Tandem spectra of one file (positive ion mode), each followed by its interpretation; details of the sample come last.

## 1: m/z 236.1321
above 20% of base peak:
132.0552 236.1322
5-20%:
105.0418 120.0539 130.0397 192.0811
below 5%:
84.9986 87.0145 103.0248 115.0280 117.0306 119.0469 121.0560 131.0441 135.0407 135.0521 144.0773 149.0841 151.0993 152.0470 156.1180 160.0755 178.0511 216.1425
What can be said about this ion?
Not annotated. Retention 56 s.

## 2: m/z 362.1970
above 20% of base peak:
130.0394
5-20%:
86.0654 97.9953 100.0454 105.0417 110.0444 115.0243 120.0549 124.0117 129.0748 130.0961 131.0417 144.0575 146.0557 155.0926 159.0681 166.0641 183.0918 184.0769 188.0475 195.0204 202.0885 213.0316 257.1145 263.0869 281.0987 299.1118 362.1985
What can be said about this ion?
Low-mass fragments fit 155.0926 C6H11N4O+, 130.0394 C7H4N3+, 120.0549 C6H6N3+. Retention 105 s.

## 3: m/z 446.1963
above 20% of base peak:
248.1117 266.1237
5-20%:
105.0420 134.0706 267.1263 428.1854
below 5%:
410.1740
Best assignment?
Mass differences fit H2O to 428.1854. Low-mass fragments fit 134.0706 C7H8N3+. Tentative formulas, best first: C19H32N3O7S+, score 0.37. Retention 44 s.

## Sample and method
Source given for the study: Several mushrooms species
Acquired on: impact HD
Extract: methanol
Material: mushroom fruiting body tissue
Setting: wild collected, mushroom festival, rural
Data set: Mount Pisgah Mushrooms 2019 Samples
